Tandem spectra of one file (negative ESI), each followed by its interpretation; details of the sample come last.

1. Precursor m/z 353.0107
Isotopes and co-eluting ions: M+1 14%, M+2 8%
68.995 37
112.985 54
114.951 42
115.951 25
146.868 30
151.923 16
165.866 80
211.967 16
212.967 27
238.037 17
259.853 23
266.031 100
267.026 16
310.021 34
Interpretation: Reads as inorganic or metal-containing ion. (p = 0.80). tR 1.7 min. Energy setting: 35.

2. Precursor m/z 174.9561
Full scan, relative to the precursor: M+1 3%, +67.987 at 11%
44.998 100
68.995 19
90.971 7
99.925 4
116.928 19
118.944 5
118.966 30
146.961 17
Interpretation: Reads as inorganic or metal-containing ion. (p = 0.80). tR 1.8 min. Energy setting: 35.

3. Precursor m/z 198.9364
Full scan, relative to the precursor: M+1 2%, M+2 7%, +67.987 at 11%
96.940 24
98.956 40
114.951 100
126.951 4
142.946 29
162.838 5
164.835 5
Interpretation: Reads as inorganic or metal-containing ion. (p = 0.80). tR 1.7 min. Energy setting: 35.

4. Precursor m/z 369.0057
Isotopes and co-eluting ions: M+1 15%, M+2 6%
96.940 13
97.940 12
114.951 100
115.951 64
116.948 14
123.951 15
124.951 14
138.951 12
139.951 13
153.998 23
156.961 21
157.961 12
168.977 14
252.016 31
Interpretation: Reads as inorganic or metal-containing ion. (p = 0.80). tR 1.7 min. Energy setting: 35.

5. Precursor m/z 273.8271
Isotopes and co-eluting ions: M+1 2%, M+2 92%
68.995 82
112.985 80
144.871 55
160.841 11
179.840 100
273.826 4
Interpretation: Reads as inorganic or metal-containing ion. (p = 0.80). tR 1.8 min. Energy setting: 35.

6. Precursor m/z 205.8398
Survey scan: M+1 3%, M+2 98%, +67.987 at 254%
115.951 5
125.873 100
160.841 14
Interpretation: Reads as inorganic or metal-containing ion. (p = 0.80). tR 1.7 min. Energy setting: 35.

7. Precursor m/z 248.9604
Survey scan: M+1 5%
58.991 16
60.987 17
68.995 100 CF3-
112.985 100 C2F3O2-
154.973 27 C2F4NaO2- (loss of C2F2O2)
Interpretation: Tentative composition C4F6NaO4-. This ion alone may not settle the call. (p = 0.83). tR 1.7 min. Energy setting: 35.

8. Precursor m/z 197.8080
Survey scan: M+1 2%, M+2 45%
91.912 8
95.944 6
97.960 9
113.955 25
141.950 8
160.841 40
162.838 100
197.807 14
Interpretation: Reads as inorganic or metal-containing ion. (p = 0.80). tR 1.7 min. Energy setting: 35.

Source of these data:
Sample origin: Homo sapiens
MS platform: Thermo Orbitrap Fusion Lumos Tribrid
Study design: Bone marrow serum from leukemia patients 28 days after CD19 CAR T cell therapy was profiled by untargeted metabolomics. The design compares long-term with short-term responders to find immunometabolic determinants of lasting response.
Treatment: CD19 CAR T cell therapy
Clinical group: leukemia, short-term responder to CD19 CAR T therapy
Method: reversed-phase negative
Time: day 28 after CAR T infusion
Material: bone marrow serum
Project: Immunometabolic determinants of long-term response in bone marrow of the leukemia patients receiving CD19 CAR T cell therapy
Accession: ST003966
